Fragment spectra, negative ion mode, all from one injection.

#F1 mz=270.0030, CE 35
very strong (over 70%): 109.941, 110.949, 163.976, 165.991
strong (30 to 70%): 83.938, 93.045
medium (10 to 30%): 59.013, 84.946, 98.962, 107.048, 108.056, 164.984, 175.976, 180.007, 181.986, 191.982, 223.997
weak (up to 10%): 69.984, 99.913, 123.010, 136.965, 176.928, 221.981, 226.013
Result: Precursor loses CH2O2 to 223.997. Fragments with one fitting formula: 93.045 C5H5N2-, 59.013 C2H3O2-. Candidate ion formulas, none certain: C7H13NO4PS2- (62% of fragment height). Retention time: 9.0 min.

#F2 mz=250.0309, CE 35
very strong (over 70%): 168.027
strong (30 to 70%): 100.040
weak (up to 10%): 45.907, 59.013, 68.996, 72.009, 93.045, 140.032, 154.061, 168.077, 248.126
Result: Probably not a sample metabolite as such: salt cluster ion, C7H10NO6Na2-. Retention time: 9.0 min.

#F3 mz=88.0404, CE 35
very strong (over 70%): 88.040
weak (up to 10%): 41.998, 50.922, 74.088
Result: The ion is C3H6NO2-. Possibly formed in the source. Retention time: 9.0 min.

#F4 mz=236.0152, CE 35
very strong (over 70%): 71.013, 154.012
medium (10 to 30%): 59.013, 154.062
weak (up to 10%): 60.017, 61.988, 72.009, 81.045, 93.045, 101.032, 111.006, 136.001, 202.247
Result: Probably not a sample metabolite as such: salt cluster ion, C6H8NO6Na2-. Retention time: 9.0 min.

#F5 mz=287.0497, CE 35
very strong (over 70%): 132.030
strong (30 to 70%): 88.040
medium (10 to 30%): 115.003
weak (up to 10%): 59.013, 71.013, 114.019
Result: Fragments with one fitting formula: 115.003 C4H3O4-, 88.040 C3H6NO2-, 71.013 C3H3O2-, 59.013 C2H3O2-. Retention time: 9.0 min.

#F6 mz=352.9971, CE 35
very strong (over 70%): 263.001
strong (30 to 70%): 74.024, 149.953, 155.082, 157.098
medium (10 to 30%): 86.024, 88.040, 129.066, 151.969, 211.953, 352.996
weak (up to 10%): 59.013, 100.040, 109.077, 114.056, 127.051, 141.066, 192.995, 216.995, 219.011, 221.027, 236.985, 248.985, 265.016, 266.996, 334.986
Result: Fragments with one fitting formula: 129.066 C5H9N2O2-, 114.056 C5H8NO2-, 100.040 C4H6NO2-, 88.040 C3H6NO2-, 86.024 C3H4NO2-, 74.024 C2H4NO2-. Often a marker: 74.024 (glycinate); isomers are possible. Retention time: 9.1 min.

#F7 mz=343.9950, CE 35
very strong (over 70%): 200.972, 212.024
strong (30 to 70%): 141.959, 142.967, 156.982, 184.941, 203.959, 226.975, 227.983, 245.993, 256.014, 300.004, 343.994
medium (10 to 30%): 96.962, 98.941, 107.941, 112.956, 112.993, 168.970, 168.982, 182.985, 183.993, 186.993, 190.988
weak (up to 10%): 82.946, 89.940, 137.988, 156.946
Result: Likely inorganic or metal-containing ion. Retention time: 9.1 min.

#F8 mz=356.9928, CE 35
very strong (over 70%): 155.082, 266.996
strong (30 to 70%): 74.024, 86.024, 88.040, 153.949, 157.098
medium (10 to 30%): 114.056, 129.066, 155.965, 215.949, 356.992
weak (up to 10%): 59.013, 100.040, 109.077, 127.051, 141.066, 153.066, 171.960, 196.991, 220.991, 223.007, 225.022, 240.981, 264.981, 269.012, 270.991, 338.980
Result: Fragments with one fitting formula: 155.082 C7H11N2O2-, 129.066 C5H9N2O2-, 114.056 C5H8NO2-, 100.040 C4H6NO2-, 88.040 C3H6NO2-, 86.024 C3H4NO2-, 74.024 C2H4NO2-, 59.013 C2H3O2-. Often a marker: 74.024 (glycinate); isomers are possible. Retention time: 9.1 min.

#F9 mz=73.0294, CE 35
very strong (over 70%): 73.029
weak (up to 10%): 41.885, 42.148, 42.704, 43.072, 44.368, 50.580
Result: The ion is C3H5O2-. This scan alone may not settle the call. Retention time: 9.1 min.

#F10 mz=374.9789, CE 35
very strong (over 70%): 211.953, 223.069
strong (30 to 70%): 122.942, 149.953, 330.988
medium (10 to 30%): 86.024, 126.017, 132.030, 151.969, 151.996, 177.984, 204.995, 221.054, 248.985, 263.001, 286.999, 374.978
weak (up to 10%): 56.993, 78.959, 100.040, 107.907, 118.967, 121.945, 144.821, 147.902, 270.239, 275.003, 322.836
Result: Precursor loses CO2 to 330.988. Fragments with one fitting formula: 100.040 C4H6NO2-, 86.024 C3H4NO2-. Retention time: 9.1 min.

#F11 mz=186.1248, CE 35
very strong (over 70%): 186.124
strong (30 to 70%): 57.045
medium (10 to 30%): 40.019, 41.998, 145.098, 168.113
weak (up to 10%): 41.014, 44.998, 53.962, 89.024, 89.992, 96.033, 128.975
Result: [M-H]- of C8H17N3O2, probably NIL, CC(=N)NCCCCC(N)C(=O)O. Class: Carboxylic acids and derivatives. Retention time: 9.1 min.
Annotated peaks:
- 40.019 C2H2N-
- 41.998 CNO-
- 44.998 CHO2-
- 57.045 C2H5N2-
- 96.033 C4H4N2O-•
- 145.098 C6H13N2O2- loss of C2H3N
- 168.113 C8H14N3O- loss of H2O
- 186.124 C8H16N3O2- precursor
Chance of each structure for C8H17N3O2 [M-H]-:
- NIL, CC(=N)NCCCCC(N)C(=O)O: 0.80
- 6-amino-2-(1-aminoethylideneamino)hexanoic acid, CC(N)=NC(CCCCN)C(=O)O: 0.07
- 2-amino-5-(1-aminoethylideneamino)-3-methylpentanoic acid, CC(N)=NCCC(C)C(N)C(=O)O: 0.04
- something else: 0.09

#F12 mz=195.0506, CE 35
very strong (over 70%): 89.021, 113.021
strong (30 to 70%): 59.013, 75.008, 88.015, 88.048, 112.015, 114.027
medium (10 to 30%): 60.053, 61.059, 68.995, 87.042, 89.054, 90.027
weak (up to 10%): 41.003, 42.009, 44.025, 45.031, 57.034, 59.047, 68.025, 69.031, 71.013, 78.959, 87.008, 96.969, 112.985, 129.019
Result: The ion is C6H11O7-. Some main peaks are unassigned, so the spectrum may be mixed. The spectrum may be mixed. Retention time: 9.1 min.

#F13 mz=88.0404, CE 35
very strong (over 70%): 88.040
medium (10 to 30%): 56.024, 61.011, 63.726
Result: The ion is C3H6NO2-. Possibly formed in the source. Retention time: 9.1 min.

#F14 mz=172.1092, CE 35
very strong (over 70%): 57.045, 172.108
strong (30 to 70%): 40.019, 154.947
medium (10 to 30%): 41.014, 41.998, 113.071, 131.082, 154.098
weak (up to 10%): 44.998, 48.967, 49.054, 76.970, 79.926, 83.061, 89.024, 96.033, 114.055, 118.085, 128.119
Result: [M-H]- of C7H15N3O2, probably NIO, CC(=N)NCCCC(N)C(=O)O. Class: Carboxylic acids and derivatives. Retention time: 9.1 min.
Annotated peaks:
- 40.019 C2H2N-
- 41.998 CNO-
- 44.998 CHO2-
- 57.045 C2H5N2-
- 83.061 C4H7N2- loss of C3H7NO2
- 113.071 C5H9N2O- loss of C2H5NO
- 114.055 C5H8NO2- loss of C2H6N2
- 128.119 C6H14N3- loss of CO2
- 131.082 C5H11N2O2- loss of C2H3N
- 154.098 C7H12N3O- loss of H2O
- 172.108 C7H14N3O2- precursor
Chance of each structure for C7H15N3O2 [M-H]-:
- NIO, CC(=N)NCCCC(N)C(=O)O: 0.78
- something else: 0.22

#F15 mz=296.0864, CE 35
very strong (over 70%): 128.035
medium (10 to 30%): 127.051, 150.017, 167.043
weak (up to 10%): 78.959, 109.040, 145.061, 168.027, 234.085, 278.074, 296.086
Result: Tentatively gamma-Glutamylglutamine, NC(=O)CCC(NC(=O)CCC(N)C(=O)O)C(=O)O or a related isomer (C10H17N3O6, [M+Na-2H]-). Class: Carboxylic acids and derivatives. Another ion of the same compound would help confirm this. Retention time: 9.2 min.
Annotated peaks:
- 109.040 C5H5N2O-
- 127.051 C5H7N2O2-
- 128.035 C5H6NO3-
- 150.017 C5H5NNaO3-
- 167.043 C5H8N2NaO3-
- 168.027 C5H7NNaO4-
- 234.085 C9H13N3NaO3- loss of CH2O3
- 278.074 C10H13N3NaO5- loss of H2O
- 296.086 C10H15N3NaO6- precursor

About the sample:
Sample origin: Homo sapiens
Acquired on: Thermo Orbitrap Fusion Lumos Tribrid
This injection: treatment: CD19 CAR T cell therapy; clinical group: leukemia, long-term responder to CD19 CAR T therapy; method: HILIC negative; time: day 28 after CAR T infusion; material: bone marrow serum; outcome: Long-term responders
Data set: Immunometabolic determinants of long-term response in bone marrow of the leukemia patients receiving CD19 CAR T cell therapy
